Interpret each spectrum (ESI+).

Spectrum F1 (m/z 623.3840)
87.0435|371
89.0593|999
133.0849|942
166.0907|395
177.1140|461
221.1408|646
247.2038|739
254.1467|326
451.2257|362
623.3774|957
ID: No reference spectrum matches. No confident formula. By mass alone: 89.0593 C4H9O2+, 87.0435 C4H7O2+. Observed at 362 s.

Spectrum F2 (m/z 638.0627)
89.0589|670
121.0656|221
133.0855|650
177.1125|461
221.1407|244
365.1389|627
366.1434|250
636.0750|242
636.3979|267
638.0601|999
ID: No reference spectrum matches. No confident formula. By mass alone: 121.0656 C8H9O+. Observed at 363 s.

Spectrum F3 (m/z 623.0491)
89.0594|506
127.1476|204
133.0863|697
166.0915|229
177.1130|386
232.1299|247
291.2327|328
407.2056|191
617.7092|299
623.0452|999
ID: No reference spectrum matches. No confident formula. By mass alone: 133.0863 C6H13O3+, 127.1476 C9H19+, 89.0594 C4H9O2+. Observed at 363 s.

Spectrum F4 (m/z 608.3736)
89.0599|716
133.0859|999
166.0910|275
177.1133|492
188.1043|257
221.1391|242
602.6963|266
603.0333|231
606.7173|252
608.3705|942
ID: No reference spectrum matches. No confident formula. By mass alone: 89.0599 C4H9O2+. Observed at 364 s.

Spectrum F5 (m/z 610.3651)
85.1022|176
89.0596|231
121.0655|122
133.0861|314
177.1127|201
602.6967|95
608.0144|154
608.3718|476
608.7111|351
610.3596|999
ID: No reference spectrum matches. No confident formula. By mass alone: 133.0861 C6H13O3+, 121.0655 C8H9O+, 89.0596 C4H9O2+. Observed at 364 s.

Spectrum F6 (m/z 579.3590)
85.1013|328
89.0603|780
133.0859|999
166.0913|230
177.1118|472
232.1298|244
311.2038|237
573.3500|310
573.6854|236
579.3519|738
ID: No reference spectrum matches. No confident formula. By mass alone: 89.0603 C4H9O2+, 85.1013 C6H13+. Observed at 365 s.

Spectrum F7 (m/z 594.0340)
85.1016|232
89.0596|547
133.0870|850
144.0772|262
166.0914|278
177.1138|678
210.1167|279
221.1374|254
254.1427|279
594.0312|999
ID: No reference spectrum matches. No confident formula. By mass alone: 89.0596 C4H9O2+, 85.1016 C6H13+. Observed at 365 s.

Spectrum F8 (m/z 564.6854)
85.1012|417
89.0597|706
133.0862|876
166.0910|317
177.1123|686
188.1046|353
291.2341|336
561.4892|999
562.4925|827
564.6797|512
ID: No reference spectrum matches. No confident formula. By mass alone: 133.0862 C6H13O3+, 89.0597 C4H9O2+, 85.1012 C6H13+. Observed at 365 s.

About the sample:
Organism: Homo sapiens
Acquired on: maXis
Sample metadata: material: feces
Dataset: Danone fermentation study
